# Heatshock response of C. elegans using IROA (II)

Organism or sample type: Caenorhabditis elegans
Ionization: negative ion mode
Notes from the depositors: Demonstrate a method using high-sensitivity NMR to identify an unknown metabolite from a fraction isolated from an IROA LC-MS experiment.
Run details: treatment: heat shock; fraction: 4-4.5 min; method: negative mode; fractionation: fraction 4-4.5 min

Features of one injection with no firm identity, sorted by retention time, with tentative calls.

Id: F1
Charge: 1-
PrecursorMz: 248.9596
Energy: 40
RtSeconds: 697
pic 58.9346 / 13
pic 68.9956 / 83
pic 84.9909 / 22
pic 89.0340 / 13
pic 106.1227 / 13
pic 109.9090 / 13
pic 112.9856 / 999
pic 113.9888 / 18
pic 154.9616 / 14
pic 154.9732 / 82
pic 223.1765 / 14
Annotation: Reads as inorganic or metal-containing ion. Estimated probability 0.80.

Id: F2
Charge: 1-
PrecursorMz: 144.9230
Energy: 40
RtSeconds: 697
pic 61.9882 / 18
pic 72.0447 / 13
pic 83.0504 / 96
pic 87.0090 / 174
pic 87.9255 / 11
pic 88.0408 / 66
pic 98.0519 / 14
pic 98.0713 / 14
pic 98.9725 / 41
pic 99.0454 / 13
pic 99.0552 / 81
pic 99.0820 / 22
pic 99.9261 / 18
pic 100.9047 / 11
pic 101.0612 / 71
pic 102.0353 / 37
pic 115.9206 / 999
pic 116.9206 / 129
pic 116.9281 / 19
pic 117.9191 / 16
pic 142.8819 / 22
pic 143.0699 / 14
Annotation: Probably not a sample metabolite as such: iron adduct ion, FeC2HO4-. Estimated probability 0.87. The spectrum may be mixed.

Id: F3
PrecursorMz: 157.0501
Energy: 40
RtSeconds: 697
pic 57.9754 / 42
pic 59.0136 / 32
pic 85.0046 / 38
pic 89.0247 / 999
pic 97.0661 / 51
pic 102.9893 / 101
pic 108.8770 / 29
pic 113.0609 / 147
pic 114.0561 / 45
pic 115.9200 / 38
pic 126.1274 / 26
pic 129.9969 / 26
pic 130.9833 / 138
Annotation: Best ion formula, uncertain: C7H9O4-. Estimated probability 0.53. The spectrum may be mixed.
Annotated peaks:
- m/z 89.0247 C3H5O3- (loss of C4H4O)
- m/z 113.0609 C6H9O2- (loss of CO2)

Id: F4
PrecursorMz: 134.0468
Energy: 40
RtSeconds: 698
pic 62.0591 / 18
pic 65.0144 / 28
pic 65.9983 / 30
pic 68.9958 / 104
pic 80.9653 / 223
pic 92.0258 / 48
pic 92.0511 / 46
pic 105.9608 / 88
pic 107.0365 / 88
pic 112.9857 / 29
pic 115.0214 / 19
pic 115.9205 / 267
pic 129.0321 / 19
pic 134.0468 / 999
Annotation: C5H4N5-; most likely C5H5N5 as [M-H]-. No structure assigned.

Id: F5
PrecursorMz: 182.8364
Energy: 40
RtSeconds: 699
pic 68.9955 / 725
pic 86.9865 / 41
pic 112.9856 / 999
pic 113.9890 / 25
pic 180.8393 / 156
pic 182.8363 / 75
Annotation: Reads as inorganic or metal-containing ion. Estimated probability 0.80. The spectrum may be mixed.

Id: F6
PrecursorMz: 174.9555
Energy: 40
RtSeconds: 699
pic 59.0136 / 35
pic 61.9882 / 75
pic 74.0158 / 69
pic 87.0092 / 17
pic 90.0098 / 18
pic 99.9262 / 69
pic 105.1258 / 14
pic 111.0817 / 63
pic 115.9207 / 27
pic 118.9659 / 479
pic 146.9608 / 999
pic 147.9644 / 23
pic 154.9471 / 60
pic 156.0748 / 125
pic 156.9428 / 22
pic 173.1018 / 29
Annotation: Neutral losses: CO to 146.9608.

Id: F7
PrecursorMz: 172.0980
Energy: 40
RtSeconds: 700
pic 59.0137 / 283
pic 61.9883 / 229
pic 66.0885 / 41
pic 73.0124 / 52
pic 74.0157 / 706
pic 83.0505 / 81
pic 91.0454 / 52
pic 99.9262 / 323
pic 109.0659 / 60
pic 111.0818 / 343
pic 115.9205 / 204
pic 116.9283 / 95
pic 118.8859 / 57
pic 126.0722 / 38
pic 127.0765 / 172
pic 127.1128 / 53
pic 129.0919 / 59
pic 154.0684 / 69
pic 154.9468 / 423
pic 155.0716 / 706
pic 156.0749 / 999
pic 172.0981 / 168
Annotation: Neutral losses: NH3 to 155.0716, CH3NO to 127.0765.

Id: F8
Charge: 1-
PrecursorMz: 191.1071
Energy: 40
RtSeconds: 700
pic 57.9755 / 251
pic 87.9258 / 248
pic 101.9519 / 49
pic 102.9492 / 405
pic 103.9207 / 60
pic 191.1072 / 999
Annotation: Best ion formula, uncertain: C12H15O2-. The spectrum may be mixed.

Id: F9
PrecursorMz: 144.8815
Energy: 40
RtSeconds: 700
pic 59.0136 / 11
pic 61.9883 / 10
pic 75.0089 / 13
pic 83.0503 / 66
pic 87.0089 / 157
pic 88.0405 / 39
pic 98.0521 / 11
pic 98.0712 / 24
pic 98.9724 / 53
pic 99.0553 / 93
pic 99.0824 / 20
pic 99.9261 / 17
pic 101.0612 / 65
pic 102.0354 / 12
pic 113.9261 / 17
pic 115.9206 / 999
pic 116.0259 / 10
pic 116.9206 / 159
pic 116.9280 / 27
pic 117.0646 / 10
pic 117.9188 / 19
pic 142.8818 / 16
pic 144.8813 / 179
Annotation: Not annotated. The spectrum may be mixed.

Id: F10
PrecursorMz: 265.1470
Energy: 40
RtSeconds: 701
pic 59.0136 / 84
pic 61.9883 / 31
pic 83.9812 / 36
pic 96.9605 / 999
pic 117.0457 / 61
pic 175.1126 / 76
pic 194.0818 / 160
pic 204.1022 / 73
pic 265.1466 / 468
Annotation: Tentatively Dodecyl sulfate, CCCCCCCCCCCCOS(=O)(=O)O or a related isomer (C12H26O4S, [M-H]-). Likely class: Organic sulfuric acids and derivatives. Estimated probability 0.55.
Structure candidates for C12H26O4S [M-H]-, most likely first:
- Dodecyl sulfate, CCCCCCCCCCCCOS(=O)(=O)O: 0.48
- none of these: 0.52
Annotated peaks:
- m/z 59.0136 C2H3O2-
- m/z 96.9605 HO4S- (loss of C12H24)
- m/z 175.1126 C12H15O- (loss of H10O3S)
- m/z 265.1466 precursor

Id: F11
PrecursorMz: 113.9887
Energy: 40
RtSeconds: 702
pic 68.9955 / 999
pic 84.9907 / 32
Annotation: [M-H]- of C2HF3O2, probably Trifluoroacetic acid, O=C(O)C(F)(F)F. What was isolated is the M+1 isotope of that ion. Estimated probability 0.77.

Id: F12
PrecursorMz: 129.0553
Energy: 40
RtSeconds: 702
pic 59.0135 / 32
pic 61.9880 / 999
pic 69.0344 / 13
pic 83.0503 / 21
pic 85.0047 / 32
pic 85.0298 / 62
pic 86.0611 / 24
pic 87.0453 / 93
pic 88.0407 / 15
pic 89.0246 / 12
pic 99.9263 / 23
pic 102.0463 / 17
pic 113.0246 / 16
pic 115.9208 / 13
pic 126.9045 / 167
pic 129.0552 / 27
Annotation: Composition C6H9O3-; not identified further. Some main peaks are unassigned, so the spectrum may be mixed.

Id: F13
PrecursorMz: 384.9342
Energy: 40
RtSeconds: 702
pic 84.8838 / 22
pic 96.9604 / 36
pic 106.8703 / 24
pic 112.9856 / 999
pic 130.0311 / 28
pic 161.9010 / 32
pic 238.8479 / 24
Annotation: Reads as inorganic or metal-containing ion. Estimated probability 0.65.

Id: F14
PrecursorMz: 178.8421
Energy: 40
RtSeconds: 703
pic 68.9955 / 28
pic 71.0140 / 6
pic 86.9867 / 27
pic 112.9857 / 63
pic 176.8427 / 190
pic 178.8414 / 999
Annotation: Reads as inorganic or metal-containing ion. Estimated probability 0.80.

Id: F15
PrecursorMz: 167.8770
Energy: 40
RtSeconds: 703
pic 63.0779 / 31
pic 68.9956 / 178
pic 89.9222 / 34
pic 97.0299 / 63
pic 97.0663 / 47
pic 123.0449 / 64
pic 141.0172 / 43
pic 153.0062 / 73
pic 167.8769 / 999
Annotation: Not annotated.

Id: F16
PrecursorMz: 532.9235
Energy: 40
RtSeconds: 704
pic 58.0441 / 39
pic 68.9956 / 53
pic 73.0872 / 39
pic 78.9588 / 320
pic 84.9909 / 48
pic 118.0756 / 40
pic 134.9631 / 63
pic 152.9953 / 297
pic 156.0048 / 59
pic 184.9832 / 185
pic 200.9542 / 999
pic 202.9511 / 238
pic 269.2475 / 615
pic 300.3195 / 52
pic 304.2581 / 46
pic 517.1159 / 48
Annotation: Reads as inorganic or metal-containing ion. Estimated probability 0.80.
